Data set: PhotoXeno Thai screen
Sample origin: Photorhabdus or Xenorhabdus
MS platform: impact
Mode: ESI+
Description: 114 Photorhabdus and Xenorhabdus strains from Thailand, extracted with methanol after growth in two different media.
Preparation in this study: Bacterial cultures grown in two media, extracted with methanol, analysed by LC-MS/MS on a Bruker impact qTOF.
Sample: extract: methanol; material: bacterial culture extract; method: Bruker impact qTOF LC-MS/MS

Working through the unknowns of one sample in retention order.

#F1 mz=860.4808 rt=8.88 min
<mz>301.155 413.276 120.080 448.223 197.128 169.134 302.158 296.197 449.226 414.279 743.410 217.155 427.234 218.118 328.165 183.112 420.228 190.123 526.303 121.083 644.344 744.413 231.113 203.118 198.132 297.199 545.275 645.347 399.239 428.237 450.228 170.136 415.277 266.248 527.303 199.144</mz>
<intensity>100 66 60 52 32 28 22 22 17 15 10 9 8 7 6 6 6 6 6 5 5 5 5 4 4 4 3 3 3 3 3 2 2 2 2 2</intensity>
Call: [M+H]+ of C46H65N7O9; a weak lead is xentrivalpeptide A, CC(C)C(NC(=O)Cc1ccccc1)C(=O)NC1C(=O)NC(Cc2ccccc2)C(=O)N2CCCC2C(=O)NC(C(C)C)C(=O)NC(C(C)C)C(=O)NC(C(C)C)C(=O)OC1C or something close to it. Confidence 0.59.
Fragment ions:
120.080: C8H10N+
169.134: C9H17N2O+
183.112: C9H15N2O2+
190.123: C12H16NO+
197.128: C10H17N2O2+
218.118: C13H16NO2+
231.113: C13H15N2O2+
Ranked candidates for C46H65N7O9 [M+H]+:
xentrivalpeptide A, CC(C)C(NC(=O)Cc1ccccc1)C(=O)NC1C(=O)NC(Cc2ccccc2)C(=O)N2CCCC2C(=O)NC(C(C)C)C(=O)NC(C(C)C)C(=O)NC(C(C)C)C(=O)OC1C, p=0.14
none of these, p=0.86

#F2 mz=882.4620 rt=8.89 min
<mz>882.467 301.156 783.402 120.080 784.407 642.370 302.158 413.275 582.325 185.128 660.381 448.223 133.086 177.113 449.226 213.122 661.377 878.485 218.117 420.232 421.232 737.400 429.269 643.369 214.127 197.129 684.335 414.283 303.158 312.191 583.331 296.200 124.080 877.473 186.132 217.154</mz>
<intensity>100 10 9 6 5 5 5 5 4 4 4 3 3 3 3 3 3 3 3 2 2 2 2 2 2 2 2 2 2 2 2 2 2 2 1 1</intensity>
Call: [M+Na]+ of C46H65N7O9; a weak lead is xentrivalpeptide A, CC(C)C(NC(=O)Cc1ccccc1)C(=O)NC1C(=O)NC(Cc2ccccc2)C(=O)N2CCCC2C(=O)NC(C(C)C)C(=O)NC(C(C)C)C(=O)NC(C(C)C)C(=O)OC1C or something close to it. This ion alone may not settle the call. Confidence 0.52.
Fragment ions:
120.080: C8H10N+
218.117: C13H16NO2+
882.467: precursor

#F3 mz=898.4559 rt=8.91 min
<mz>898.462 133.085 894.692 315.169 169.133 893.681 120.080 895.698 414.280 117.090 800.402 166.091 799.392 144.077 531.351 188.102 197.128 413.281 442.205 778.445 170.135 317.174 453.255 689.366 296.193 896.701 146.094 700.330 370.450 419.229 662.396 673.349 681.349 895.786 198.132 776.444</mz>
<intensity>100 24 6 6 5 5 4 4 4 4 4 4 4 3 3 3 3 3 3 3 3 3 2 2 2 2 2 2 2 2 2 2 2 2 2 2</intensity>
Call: Likely formula C46H65N7O10 ([M+Na]+, ion C46H65N7NaO10+). This ion alone may not settle the call. Confidence 0.72.
Fragment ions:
117.090: C6H13O2+
120.080: C8H10N+
169.133: C9H17N2O+
898.462: precursor

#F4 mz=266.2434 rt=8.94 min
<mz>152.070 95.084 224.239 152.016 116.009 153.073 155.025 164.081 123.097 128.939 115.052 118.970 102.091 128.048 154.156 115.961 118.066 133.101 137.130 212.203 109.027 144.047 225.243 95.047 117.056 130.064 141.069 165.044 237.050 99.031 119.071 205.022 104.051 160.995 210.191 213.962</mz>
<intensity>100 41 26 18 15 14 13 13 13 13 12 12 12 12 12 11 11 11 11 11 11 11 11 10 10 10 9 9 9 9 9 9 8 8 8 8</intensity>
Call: Best ion formula, uncertain: C15H33NNaO+. This ion alone may not settle the call. Much of the strong signal is not assigned to this ion.

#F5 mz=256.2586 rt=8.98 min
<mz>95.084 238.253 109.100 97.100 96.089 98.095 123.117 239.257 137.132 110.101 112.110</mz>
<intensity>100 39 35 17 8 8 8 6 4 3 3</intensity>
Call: Best ion formula, uncertain: C16H34NO+. This scan alone may not settle the call. Confidence 0.72.
Fragment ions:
95.084: C7H11+
97.100: C7H13+
98.095: C6H12N+
109.100: C8H13+
123.117: C9H15+
238.253: C16H32N+

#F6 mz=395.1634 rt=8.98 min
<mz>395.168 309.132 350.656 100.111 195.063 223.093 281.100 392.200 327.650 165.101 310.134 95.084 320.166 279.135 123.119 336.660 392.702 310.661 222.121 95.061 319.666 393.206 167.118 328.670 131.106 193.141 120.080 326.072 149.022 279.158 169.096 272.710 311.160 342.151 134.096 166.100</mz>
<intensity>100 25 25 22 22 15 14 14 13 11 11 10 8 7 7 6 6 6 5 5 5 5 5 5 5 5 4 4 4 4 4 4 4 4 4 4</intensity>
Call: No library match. No formula scored well. Low-mass fragments fit 100.111 C6H14N+, 95.061 C5H7N2+.

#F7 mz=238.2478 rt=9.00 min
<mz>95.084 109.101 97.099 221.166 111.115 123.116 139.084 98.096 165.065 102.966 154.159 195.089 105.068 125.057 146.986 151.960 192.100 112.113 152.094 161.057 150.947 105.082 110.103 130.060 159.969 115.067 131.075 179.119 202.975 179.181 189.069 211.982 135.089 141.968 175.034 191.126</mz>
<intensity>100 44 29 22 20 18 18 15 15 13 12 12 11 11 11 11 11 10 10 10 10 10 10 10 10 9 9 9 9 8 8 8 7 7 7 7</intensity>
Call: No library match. No formula scored well.

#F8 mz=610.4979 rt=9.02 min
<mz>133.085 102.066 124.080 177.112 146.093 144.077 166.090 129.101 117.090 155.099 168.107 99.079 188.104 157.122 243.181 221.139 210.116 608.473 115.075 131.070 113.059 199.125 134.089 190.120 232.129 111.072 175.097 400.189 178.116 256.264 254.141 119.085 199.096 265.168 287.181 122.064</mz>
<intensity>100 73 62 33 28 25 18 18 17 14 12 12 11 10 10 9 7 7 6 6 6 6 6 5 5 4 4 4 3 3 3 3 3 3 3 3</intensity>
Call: Best ion formula, uncertain: C36H68NO6+. This scan alone may not settle the call. Confidence 0.72.
Fragment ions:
99.079: C6H11O+
113.059: C6H9O2+
115.075: C6H11O2+
117.090: C6H13O2+
131.070: C6H11O3+
157.122: C9H17O2+
175.097: C8H15O4+
188.104: C12H14NO+
190.120: C12H16NO+

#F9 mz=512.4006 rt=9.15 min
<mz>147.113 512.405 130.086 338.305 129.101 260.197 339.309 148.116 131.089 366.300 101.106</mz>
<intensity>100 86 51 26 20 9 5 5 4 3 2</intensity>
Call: Likely formula C28H53N3O5 ([M+H]+, ion C28H54N3O5+). Confidence 0.83.
Fragment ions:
129.101: C6H13N2O+
130.086: C6H12NO2+
147.113: C6H15N2O2+
338.305: C21H40NO2+
512.405: precursor

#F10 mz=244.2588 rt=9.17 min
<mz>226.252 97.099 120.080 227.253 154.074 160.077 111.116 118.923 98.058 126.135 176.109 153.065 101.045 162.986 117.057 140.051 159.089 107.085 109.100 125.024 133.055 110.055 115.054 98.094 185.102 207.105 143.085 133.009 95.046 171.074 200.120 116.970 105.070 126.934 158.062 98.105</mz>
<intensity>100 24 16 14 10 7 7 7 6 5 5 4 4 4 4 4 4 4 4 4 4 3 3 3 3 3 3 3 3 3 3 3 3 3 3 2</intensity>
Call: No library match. No formula scored well.

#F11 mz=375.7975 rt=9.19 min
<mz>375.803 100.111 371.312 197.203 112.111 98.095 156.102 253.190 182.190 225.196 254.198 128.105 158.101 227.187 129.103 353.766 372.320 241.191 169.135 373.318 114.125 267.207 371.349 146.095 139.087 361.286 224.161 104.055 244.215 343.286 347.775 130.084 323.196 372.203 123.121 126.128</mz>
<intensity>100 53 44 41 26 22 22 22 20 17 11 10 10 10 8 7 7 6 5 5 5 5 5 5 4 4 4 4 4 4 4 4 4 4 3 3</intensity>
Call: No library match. No formula scored well. Low-mass fragments fit 139.087 C7H11N2O+, 126.128 C8H16N+, 112.111 C7H14N+, 100.111 C6H14N+, 98.095 C6H12N+.

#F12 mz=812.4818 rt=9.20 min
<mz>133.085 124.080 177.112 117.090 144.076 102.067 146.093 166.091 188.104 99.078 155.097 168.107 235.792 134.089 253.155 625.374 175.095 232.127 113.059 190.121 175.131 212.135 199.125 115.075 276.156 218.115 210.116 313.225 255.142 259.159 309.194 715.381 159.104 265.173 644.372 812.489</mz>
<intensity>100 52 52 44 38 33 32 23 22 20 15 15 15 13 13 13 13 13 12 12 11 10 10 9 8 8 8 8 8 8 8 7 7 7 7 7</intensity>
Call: Likely formula C42H65N7O9 ([M+H]+, ion C42H66N7O9+). This scan alone may not settle the call. Confidence 0.78.
Fragment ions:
102.067: C3H8N3O+
113.059: C6H9O2+
115.075: C6H11O2+
117.090: C6H13O2+
190.121: C12H16NO+
212.135: C5H18N5O4+
313.225: C20H29N2O+
812.489: precursor
Ranked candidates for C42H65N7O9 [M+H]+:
Xentrivalpeptide D, CCCC(=O)NC(C(=O)NC1C(=O)NC(Cc2ccccc2)C(=O)N2CCCC2C(=O)NC(C(C)C)C(=O)NC(C(C)C)C(=O)NC(C(C)C)C(=O)OC1C)C(C)C, p=0.19
none of these, p=0.81

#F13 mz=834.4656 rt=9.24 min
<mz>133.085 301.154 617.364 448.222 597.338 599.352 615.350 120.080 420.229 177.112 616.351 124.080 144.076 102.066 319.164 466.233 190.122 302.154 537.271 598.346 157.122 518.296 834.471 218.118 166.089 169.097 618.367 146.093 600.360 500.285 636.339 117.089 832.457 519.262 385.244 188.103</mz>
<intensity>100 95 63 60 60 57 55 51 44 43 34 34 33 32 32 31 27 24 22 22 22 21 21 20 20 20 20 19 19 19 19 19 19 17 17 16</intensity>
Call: Best ion formula, uncertain: C42H65N7NaO9+. This ion alone may not settle the call. Confidence 0.59.
Fragment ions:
102.066: C3H8N3O+
120.080: C8H10N+
157.122: C9H17O2+
190.122: C12H16NO+
218.118: C13H16NO2+
834.471: precursor

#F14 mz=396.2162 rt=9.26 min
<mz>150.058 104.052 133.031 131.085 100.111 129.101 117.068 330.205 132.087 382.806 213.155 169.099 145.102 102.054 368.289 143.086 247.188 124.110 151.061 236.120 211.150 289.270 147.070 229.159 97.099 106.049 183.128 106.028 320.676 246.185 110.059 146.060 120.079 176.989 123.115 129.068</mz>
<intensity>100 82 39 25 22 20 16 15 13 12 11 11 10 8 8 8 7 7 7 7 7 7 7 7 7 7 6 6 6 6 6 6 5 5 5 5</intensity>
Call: Likely formula C21H33NO4S ([M+H]+, ion C21H34NO4S+). Likely class: Carboxylic acids and derivatives. Confidence 0.89.
Fragment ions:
97.099: C7H13+
100.111: C6H14N+
102.054: C4H8NO2+
104.052: C4H10NS+
106.028: C6H4NO+
106.049: C3H8NO3+
110.059: C6H8NO+
117.068: C9H9+
120.079: C8H10N+
123.115: C9H15+
124.110: C8H14N+
129.068: C10H9+
131.085: C10H11+
133.031: C5H9O2S+
143.086: C11H11+
146.060: C9H8NO+
150.058: C5H12NO2S+
169.099: C13H13+
211.150: C13H23S+
247.188: C13H27O4+

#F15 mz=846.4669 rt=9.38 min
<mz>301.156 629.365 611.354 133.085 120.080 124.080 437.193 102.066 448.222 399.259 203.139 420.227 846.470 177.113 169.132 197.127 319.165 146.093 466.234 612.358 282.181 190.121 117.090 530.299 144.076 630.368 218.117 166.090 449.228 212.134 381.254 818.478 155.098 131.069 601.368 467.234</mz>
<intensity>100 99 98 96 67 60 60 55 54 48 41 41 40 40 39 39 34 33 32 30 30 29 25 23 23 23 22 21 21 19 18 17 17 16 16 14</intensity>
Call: [M+H]+ of C45H63N7O9; a weak lead is Xentrivalpeptide O, CCC1NC(=O)C(C(C)C)NC(=O)C2CCCN2C(=O)C(Cc2ccccc2)NC(=O)C(NC(=O)C(NC(=O)Cc2ccccc2)C(C)C)C(C)OC(=O)C(C(C)C)NC1=O or something close to it. Likely class: Peptidomimetics. Confidence 0.64.
Fragment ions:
102.066: C3H8N3O+
117.090: C6H13O2+
120.080: C8H10N+
131.069: C6H11O3+
169.132: C9H17N2O+
190.121: C12H16NO+
197.127: C10H17N2O2+
203.139: C9H19N2O3+
212.134: C5H18N5O4+
218.117: C13H16NO2+
818.478: C44H64N7O8+
846.470: precursor
Ranked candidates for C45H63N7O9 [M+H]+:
Xentrivalpeptide O, CCC1NC(=O)C(C(C)C)NC(=O)C2CCCN2C(=O)C(Cc2ccccc2)NC(=O)C(NC(=O)C(NC(=O)Cc2ccccc2)C(C)C)C(C)OC(=O)C(C(C)C)NC1=O, p=0.64
none of these, p=0.36

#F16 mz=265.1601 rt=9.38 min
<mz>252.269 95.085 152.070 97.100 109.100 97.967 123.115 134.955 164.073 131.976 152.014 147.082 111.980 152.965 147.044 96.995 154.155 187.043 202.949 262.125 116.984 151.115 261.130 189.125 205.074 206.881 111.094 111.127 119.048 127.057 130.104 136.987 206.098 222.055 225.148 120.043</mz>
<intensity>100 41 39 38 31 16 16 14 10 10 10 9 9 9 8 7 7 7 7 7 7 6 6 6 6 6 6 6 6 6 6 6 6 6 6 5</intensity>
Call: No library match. No formula scored well. Low-mass fragments fit 97.100 C7H13+.
